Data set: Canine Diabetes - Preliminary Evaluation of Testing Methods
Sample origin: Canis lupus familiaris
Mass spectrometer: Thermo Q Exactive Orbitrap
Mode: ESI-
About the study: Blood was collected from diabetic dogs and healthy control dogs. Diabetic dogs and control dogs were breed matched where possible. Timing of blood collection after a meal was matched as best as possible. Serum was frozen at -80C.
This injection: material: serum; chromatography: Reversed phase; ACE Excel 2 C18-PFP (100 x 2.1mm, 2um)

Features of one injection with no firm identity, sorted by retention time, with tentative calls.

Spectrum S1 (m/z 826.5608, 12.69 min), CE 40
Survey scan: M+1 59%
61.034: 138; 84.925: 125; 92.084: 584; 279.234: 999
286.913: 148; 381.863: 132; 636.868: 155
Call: Tentatively the lipid PC 36:4 (C44H80NO8P, [M+HCOO]-). Much of the strong signal is not assigned to this ion.

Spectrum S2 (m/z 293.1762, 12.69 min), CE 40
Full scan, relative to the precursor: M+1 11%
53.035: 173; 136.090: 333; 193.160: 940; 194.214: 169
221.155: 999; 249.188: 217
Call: Mass differences fit CO2 to 249.188. Tentatively CC(C)(C)C1=CC(O)(CCC(=O)O)C=C(C(C)(C)C)C1=O (C17H26O4, [M-H]-). This scan alone may not settle the call. Confidence 0.58.
Possible structures for C17H26O4 [M-H]- (probability): 0.58 CC(C)(C)C1=CC(O)(CCC(=O)O)C=C(C(C)(C)C)C1=O; 0.06 2-(3,5-ditert-butyl-4-hydroxyphenoxy)propanoic acid, CC(Oc1cc(C(C)(C)C)c(O)c(C(C)(C)C)c1)C(=O)O; 0.36 none of these

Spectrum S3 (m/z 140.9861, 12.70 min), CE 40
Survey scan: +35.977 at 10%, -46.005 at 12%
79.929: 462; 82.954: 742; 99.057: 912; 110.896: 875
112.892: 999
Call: Likely inorganic or metal-containing ion. Confidence 0.80.
